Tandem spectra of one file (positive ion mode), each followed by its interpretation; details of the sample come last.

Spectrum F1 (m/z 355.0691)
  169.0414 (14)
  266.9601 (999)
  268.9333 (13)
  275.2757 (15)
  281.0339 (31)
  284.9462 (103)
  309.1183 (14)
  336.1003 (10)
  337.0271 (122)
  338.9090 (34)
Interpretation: Reads as inorganic or metal-containing ion. Observed at 1.0 min.

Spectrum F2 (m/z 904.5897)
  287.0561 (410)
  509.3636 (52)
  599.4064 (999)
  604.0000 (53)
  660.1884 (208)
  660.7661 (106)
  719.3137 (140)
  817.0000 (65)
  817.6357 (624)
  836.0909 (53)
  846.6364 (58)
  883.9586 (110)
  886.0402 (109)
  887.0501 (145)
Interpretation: A weak lead: PI 38:4, C47H83O13P, [M+NH4]+. Some main peaks are unassigned, so the spectrum may be mixed. Observed at 10.1 min.

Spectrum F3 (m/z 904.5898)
  287.0756 (636) C12H15O8+
  288.8182 (52)
  566.1455 (105)
  599.5457 (347)
  698.9467 (99)
  764.5913 (94)
  784.5550 (183)
  817.5056 (999)
  830.4108 (106)
  836.4178 (758)
  836.9500 (201)
  845.5897 (152) C46H86O11P+
  858.7819 (120)
  862.3130 (111)
Interpretation: Best ion formula, uncertain: C47H87NO13P+. Observed at 11.3 min.

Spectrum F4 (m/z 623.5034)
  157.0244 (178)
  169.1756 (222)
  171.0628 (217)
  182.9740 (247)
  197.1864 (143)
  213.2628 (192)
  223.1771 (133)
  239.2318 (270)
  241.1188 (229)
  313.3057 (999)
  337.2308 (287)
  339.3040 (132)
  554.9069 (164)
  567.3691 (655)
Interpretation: Best ion formula, uncertain: C41H67O4+. This scan alone may not settle the call. Some main peaks are unassigned, so the spectrum may be mixed. Observed at 11.8 min.

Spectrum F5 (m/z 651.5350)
  157.0454 (117)
  159.0274 (135)
  169.0175 (144)
  171.0432 (132) C11H7O2+
  173.1420 (106)
  181.0224 (115)
  183.0092 (127)
  185.0287 (135)
  199.1677 (128) C12H23O2+
  201.1309 (109)
  211.0290 (124)
  213.0856 (125)
  223.1772 (106)
  341.2855 (999) C24H37O+
Interpretation: Best ion formula, uncertain: C43H71O4+. Observed at 13.2 min.

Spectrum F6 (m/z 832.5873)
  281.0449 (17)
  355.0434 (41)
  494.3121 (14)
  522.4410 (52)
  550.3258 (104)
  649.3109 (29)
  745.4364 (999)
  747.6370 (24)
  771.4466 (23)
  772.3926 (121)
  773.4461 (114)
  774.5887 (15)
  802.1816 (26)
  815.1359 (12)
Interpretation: Best ion formula, uncertain: C46H84NNaO8P+. This ion alone may not settle the call. Some main peaks are unassigned, so the spectrum may be mixed. Observed at 13.6 min.

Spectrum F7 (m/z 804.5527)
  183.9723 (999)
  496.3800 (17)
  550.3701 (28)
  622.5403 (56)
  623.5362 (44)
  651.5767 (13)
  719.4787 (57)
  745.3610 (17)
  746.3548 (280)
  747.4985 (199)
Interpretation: Best ion formula, uncertain: C44H80NNaO8P+. This ion alone may not settle the call. Some main peaks are unassigned, so the spectrum may be mixed. Observed at 14.1 min.

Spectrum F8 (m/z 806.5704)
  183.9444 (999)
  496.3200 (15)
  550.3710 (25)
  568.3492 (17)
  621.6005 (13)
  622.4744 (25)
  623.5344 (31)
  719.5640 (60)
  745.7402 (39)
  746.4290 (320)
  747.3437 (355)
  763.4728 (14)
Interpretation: Best ion formula, uncertain: C46H81NO8P+. This scan alone may not settle the call. Some main peaks are unassigned, so the spectrum may be mixed. Observed at 14.2 min.

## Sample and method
Organism or sample type: Mus musculus
Mass spectrometer: LTQ-FT Thermo Scientific
Sample metadata: method: TG positive mode LC-MS, LTQ ion trap; treatment: fed normal chow diet; genotype: wild type; material: hepatocyte lipid droplets
Project: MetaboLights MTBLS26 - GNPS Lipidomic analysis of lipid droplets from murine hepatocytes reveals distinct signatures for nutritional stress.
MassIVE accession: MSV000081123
